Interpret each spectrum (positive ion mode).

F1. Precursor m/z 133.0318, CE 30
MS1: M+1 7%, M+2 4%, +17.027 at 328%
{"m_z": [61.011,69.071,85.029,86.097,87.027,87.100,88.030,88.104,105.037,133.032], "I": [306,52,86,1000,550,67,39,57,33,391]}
Precursor loses CH2O2 to 87.027. Small ions: 85.029 C4H5O2+, 69.071 C5H9+. It comes off at 6.3 min.

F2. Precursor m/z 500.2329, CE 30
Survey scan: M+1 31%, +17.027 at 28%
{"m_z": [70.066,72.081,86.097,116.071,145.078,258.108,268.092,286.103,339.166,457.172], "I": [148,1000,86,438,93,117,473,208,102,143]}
Tentative composition C21H34N5O9+. (p = 0.69). It comes off at 6.3 min.
Peak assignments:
- 286.103 C11H16N3O6+
- 268.092 C11H14N3O5+
- 258.108 C10H16N3O5+
- 116.071 C5H10NO2+
- 86.097 C5H12N+
- 72.081 C4H10N+
- 70.066 C4H8N+

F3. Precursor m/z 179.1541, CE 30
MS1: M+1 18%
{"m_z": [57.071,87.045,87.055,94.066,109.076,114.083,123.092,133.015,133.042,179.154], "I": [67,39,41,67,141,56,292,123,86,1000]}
Likely formula C11H18N2 ([M+H]+, ion C11H19N2+). (p = 0.77). It comes off at 6.4 min.
Peak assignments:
- 179.154 C11H19N2+ (precursor)
- 123.092 C7H11N2+ (C4H8 lost)
- 109.076 C6H9N2+ (C5H10 lost)
- 94.066 C6H8N+ (C5H11N lost)
- 57.071 C4H9+

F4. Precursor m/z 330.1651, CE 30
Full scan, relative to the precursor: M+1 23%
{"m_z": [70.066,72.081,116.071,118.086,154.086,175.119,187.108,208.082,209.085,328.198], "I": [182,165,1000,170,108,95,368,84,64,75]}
Tentatively Asp-Val-Pro, CC(C)C(NC(=O)C(N)CC(=O)O)C(=O)N1CCCC1C(=O)O or a related isomer (C14H23N3O6, [M+H]+). (p = 0.51). It comes off at 6.4 min.
Possible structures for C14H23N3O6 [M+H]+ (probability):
- Asp-Val-Pro, CC(C)C(NC(=O)C(N)CC(=O)O)C(=O)N1CCCC1C(=O)O 0.36
- other 0.64
Peak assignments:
- 208.082 C7H14NO6+
- 187.108 C8H15N2O3+
- 154.086 C8H12NO2+
- 118.086 C5H12NO2+
- 116.071 C5H10NO2+
- 72.081 C4H10N+
- 70.066 C4H8N+

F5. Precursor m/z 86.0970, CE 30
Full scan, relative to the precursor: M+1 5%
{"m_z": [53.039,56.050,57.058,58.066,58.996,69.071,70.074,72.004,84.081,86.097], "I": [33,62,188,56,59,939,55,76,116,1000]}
Likely formula C5H11N ([M+H]+, ion C5H12N+). (p = 0.80). It comes off at 6.4 min.
Peak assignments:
- 86.097 C5H12N+ (precursor)
- 69.071 C5H9+ (NH3 lost)
- 58.066 C3H8N+ (C2H4 lost)
- 56.050 C3H6N+ (C2H6 lost)

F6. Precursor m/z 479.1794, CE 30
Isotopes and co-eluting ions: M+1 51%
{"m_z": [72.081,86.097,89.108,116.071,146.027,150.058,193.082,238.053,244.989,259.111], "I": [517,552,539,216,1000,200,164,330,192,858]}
Small ions: 116.071 C5H10NO2+, 89.108 C4H13N2+, 86.097 C5H12N+, 72.081 C4H10N+. It comes off at 6.4 min.

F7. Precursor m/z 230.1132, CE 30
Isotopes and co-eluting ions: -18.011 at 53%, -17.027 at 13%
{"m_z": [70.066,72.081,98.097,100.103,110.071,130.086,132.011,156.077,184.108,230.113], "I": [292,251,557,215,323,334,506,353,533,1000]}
Likely formula C9H15N3O4 ([M+H]+, ion C9H16N3O4+). This scan alone may not settle the call. (p = 0.77). It comes off at 6.4 min.
Peak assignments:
- 230.113 C9H16N3O4+ (precursor)
- 184.108 C8H14N3O2+ (CH2O2 lost)
- 156.077 C6H10N3O2+ (C3H6O2 lost)
- 130.086 C6H12NO2+
- 110.071 C5H8N3+
- 98.097 C6H12N+
- 72.081 C4H10N+
- 70.066 C4H8N+

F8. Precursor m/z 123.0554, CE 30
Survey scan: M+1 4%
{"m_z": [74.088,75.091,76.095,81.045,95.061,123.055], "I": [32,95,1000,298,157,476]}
Ion formula C6H7N2O+; adduct and structure open. Much of the strong signal is not assigned to this ion. It comes off at 6.5 min.

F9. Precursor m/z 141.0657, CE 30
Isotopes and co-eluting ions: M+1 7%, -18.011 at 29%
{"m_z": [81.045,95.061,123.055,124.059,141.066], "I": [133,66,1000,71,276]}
Tentatively imidazole propionate, O=C(O)CCc1c[nH]cn1 (C6H8N2O2, [M+H]+). Likely class: Azoles. (p = 0.53). It comes off at 6.5 min.
Possible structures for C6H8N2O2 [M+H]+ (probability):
- imidazole propionate, O=C(O)CCc1c[nH]cn1 0.53
- 2-(1,2-dihydropyrazin-2-yl)acetic acid, O=C(O)CC1C=NC=CN1 0.05
- other 0.42
Peak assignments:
- 141.066 C6H9N2O2+ (precursor)
- 123.055 C6H7N2O+ (H2O lost)
- 95.061 C5H7N2+ (CH2O2 lost)
- 81.045 C4H5N2+ (C2H4O2 lost)

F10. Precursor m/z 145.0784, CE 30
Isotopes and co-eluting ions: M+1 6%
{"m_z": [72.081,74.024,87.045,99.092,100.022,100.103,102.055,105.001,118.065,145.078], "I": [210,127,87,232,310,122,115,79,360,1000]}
Precursor loses C2H7N to 100.022. Small ions: 99.092 C5H11N2+, 72.081 C4H10N+. It comes off at 6.5 min.

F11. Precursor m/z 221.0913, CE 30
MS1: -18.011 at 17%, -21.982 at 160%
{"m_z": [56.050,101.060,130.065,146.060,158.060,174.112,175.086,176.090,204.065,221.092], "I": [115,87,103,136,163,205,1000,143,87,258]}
Likely formula C11H12N2O3 ([M+H]+, ion C11H13N2O3+). (p = 0.80). It comes off at 6.5 min.
Possible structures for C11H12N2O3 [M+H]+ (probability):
- Oxindolylalanine, NC(CC1C(=O)Nc2ccccc21)C(=O)O 0.31
- other 0.69
Peak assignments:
- 221.092 C11H13N2O3+ (precursor)
- 204.065 C11H10NO3+ (NH3 lost)
- 175.086 C10H11N2O+ (CH2O2 lost)
- 158.060 C10H8NO+ (CH5NO2 lost)
- 146.060 C9H8NO+ (C2H5NO2 lost)
- 130.065 C9H8N+ (C2H5NO3 lost)
- 101.060 C5H9O2+
- 56.050 C3H6N+

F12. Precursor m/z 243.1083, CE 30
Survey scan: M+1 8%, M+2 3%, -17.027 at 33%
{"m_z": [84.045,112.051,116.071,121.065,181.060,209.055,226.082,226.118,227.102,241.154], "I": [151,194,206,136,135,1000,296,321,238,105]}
Ion formula C9H15N4O4+; adduct and structure open. This ion alone may not settle the call. Much of the strong signal is not assigned to this ion. It comes off at 6.5 min.

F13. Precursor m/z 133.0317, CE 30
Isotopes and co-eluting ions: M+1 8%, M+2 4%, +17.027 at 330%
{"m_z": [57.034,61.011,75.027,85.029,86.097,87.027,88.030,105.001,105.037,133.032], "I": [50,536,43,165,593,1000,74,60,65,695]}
Precursor loses CH2O2 to 87.027, CH4S to 85.029. Small ions: 85.029 C4H5O2+, 57.034 C3H5O+. It comes off at 6.5 min.

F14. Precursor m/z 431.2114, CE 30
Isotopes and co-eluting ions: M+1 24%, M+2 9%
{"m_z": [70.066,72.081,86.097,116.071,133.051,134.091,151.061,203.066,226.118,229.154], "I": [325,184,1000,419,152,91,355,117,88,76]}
Likely formula C18H30N4O8 ([M+H]+, ion C18H31N4O8+). This scan alone may not settle the call. (p = 0.90). It comes off at 6.5 min.
Possible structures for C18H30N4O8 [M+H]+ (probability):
- CC(C)CC(NC(=O)C(CC(=O)O)NC(=O)C(N)CO)C(=O)N1CCCC1C(=O)O (in silico) 0.08
- CCC(C)C(NC(=O)C(CC(=O)O)NC(=O)C(N)CO)C(=O)N1CCCC1C(=O)O (in silico) 0.03
- other 0.89
Peak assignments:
- 229.154 C11H21N2O3+
- 226.118 C10H16N3O3+
- 203.066 C7H11N2O5+
- 151.061 C6H7N4O+
- 133.051 C6H5N4+
- 116.071 C5H10NO2+
- 86.097 C5H12N+
- 72.081 C4H10N+
- 70.066 C4H8N+

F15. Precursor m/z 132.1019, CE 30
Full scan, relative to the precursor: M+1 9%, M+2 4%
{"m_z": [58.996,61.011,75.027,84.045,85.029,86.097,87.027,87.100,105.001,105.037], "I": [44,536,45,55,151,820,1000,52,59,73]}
Likely formula C6H13NO2 ([M+H]+, ion C6H14NO2+). Much of the strong signal is not assigned to this ion. It comes off at 6.6 min.

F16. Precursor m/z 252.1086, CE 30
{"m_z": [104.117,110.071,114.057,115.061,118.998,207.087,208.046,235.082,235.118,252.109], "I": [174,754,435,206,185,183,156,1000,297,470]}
Tentative composition C10H14N5O3+. (p = 0.60). It comes off at 6.6 min.
Peak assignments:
- 252.109 C10H14N5O3+ (precursor)
- 235.082 C10H11N4O3+ (NH3 lost)
- 208.046 C7H6N5O3+ (C3H8 lost)
- 207.087 C9H11N4O2+ (CH3NO lost)
- 110.071 C5H8N3+

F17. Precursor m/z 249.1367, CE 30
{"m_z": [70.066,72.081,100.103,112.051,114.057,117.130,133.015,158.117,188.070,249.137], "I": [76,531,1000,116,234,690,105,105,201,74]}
Small ions: 112.051 C4H6N3O+, 72.081 C4H10N+, 70.066 C4H8N+. It comes off at 6.6 min.

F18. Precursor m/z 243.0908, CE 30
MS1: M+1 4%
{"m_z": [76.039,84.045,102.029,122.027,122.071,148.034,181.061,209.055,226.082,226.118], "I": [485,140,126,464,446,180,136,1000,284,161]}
Small ions: 122.071 C6H8N3+, 84.045 C4H6NO+, 76.039 C2H6NO2+. It comes off at 6.6 min.

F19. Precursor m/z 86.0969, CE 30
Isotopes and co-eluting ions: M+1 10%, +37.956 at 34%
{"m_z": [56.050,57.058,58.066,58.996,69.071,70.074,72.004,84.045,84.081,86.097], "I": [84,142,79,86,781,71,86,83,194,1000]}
Likely formula C5H11N ([M+H]+, ion C5H12N+). (p = 0.78). It comes off at 6.6 min.
Peak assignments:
- 86.097 C5H12N+ (precursor)
- 69.071 C5H9+ (NH3 lost)
- 58.066 C3H8N+ (C2H4 lost)
- 56.050 C3H6N+ (C2H6 lost)

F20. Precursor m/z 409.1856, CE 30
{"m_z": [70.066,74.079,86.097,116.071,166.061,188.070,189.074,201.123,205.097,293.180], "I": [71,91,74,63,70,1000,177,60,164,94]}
Likely formula C22H24N4O4 ([M+H]+, ion C22H25N4O4+). (p = 0.78). It comes off at 6.6 min.
Peak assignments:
- 205.097 C11H13N2O2+
- 201.123 C9H17N2O3+
- 188.070 C11H10NO2+
- 166.061 C7H8N3O2+
- 116.071 C5H10NO2+
- 86.097 C5H12N+
- 70.066 C4H8N+

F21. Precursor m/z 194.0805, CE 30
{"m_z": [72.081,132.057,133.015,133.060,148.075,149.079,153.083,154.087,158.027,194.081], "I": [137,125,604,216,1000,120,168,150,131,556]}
Tentative composition C10H12NO3+. It comes off at 6.7 min.

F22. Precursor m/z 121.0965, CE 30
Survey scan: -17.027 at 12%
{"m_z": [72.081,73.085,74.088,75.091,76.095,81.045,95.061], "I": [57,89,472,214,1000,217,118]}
Small ions: 72.081 C4H10N+. It comes off at 6.7 min.

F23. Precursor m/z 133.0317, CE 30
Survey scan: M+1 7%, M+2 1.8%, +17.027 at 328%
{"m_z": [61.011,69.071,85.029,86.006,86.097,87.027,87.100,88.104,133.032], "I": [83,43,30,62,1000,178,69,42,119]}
Precursor loses CH2O2 to 87.027. It comes off at 6.7 min.

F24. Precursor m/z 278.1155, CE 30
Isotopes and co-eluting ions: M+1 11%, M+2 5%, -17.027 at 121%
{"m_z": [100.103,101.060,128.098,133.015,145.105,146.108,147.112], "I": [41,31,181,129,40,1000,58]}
Tentative composition C10H20N3O4S+. This ion alone may not settle the call. Much of the strong signal is not assigned to this ion. It comes off at 6.7 min.

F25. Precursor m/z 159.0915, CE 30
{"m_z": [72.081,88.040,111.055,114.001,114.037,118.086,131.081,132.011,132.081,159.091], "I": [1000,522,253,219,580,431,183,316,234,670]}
Tentative composition C10H11N2+. Much of the strong signal is not assigned to this ion. The spectrum may be mixed. It comes off at 6.8 min.

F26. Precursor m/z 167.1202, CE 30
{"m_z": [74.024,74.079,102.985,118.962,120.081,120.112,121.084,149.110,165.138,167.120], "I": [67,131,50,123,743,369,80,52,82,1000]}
Unassigned. It comes off at 6.8 min.

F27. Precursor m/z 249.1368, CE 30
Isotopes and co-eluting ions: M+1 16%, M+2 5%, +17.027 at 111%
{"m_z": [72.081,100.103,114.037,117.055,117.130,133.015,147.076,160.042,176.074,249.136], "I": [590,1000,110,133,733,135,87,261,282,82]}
Small ions: 72.081 C4H10N+. It comes off at 6.8 min.

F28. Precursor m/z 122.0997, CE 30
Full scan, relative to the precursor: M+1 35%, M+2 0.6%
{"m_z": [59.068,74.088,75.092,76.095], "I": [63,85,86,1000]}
Precursor loses CH2O2 to 76.095. It comes off at 6.9 min.

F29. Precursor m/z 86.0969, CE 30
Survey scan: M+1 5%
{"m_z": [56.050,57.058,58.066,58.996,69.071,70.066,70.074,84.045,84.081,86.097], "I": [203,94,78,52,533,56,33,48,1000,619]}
Likely formula C5H11N ([M+H]+, ion C5H12N+). It comes off at 7.0 min.

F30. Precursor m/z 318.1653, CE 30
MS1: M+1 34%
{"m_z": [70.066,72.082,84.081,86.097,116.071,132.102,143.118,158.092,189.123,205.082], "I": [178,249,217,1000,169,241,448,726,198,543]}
Tentative composition C13H24N3O6+. (p = 0.60). It comes off at 7.0 min.
Possible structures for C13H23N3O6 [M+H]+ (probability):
- Leu-Asp-Ala, CC(C)CC(N)C(=O)NC(CC(=O)O)C(=O)NC(C)C(=O)O 0.18
- Leu-Gly-Glu, CC(C)CC(N)C(=O)NCC(=O)NC(CCC(=O)O)C(=O)O 0.13
- Ile-Asp-Ala, CCC(C)C(N)C(=O)NC(CC(=O)O)C(=O)NC(C)C(=O)O 0.10
- other 0.59
Peak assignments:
- 205.082 C7H13N2O5+
- 189.123 C8H17N2O3+
- 158.092 C6H12N3O2+
- 143.118 C7H15N2O+
- 132.102 C6H14NO2+
- 116.071 C5H10NO2+
- 86.097 C5H12N+
- 84.081 C5H10N+
- 72.082 C4H10N+
- 70.066 C4H8N+

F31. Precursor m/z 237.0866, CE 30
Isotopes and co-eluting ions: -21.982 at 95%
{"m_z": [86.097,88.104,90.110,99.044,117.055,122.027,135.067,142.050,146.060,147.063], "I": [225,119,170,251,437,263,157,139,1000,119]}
Tentative composition C11H13N2O4+. The call may need more than this one scan. (p = 0.80). It comes off at 7.0 min.
Possible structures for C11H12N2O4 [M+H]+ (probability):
- 3-(3-hydroxy-2-oxo-2,3-dihydro-1H-indol-3-yl)-alanine, NC(CC1(O)C(=O)Nc2ccccc21)C(=O)O 0.17
- O=C(O)C1CC2(O)c3ccccc3NC2(O)N1 0.03
- other 0.80
Peak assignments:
- 146.060 C9H8NO+ (C2H5NO3 lost)
- 142.050 C6H8NO3+ (C5H5NO lost)
- 117.055 C5H9O3+
- 99.044 C5H7O2+

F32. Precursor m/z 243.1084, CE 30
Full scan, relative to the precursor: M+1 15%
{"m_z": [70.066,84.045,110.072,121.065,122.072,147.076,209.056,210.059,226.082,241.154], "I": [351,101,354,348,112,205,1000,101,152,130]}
Ion formula C9H15N4O4+; adduct and structure open. This ion alone may not settle the call. (p = 0.92). It comes off at 7.0 min.
Peak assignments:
- 226.082 C9H12N3O4+ (NH3 lost)
- 147.076 C5H11N2O3+ (C4H4N2O lost)
- 122.072 C6H8N3+
- 110.072 C5H8N3+
- 84.045 C4H6NO+
- 70.066 C4H8N+

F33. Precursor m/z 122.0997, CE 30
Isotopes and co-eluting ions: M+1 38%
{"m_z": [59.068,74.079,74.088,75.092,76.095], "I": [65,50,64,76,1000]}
Precursor loses CH2O2 to 76.095. It comes off at 7.0 min.

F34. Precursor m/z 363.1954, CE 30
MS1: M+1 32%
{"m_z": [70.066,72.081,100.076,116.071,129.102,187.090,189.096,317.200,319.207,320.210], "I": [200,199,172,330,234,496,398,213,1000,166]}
Precursor loses CO2 to 319.207. Small ions: 116.071 C5H10NO2+, 100.076 C5H10NO+, 72.081 C4H10N+, 70.066 C4H8N+. It comes off at 7.1 min.

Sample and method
Organism: Mus musculus gut microbiota
Mass spectrometer: Thermo Q Exactive Orbitrap
Time: 24 h
Material: culture medium of fecal microbiota
Dose: 4 g/L
Method: HILIC positive mode
Treatment: 13C-inulin
This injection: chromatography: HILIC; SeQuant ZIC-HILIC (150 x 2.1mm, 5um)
Data set: Analysis of metabolites in gut microbioal culture media and microbial cells
